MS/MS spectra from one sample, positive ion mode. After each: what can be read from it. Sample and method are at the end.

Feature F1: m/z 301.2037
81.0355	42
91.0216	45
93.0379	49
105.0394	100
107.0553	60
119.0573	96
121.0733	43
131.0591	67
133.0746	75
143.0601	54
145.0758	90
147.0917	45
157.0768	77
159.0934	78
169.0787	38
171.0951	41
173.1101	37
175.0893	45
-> Small ions: 143.0601 C9H7N2+. Formula: undetermined. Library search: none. Retention time: 5.4 min.

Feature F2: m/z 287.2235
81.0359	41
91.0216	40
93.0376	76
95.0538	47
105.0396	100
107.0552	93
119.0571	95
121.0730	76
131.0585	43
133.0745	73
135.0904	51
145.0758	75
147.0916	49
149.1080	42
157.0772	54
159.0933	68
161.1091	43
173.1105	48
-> Formula: undetermined. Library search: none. Retention time: 5.4 min.

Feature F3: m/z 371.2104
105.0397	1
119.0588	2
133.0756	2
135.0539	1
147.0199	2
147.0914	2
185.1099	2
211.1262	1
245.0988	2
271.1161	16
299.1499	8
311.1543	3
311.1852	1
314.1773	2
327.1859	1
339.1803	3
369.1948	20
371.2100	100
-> Formula: undetermined. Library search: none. Retention time: 5.4 min.

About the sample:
Species: Sarcophyton glaucum
MS platform: maXis
Study design: Soft coral Sarcophyton colonies were collected at many reef sites and extracted for untargeted LC-MS/MS metabolomics. The design allows comparison of chemistry between two species and between genetic clades of S. glaucum.
Preparation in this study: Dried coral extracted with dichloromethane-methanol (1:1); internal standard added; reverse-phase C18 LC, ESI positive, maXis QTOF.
Run details: extract: dichloromethane-methanol (1:1); method: C18 reverse phase, ESI positive, maXis; genotype: clade D; material: soft coral tissue, dried; latitude and longitude as deposited: 7.54 N, 134.47 E
Study: Sarcophyton coral samples from Palau
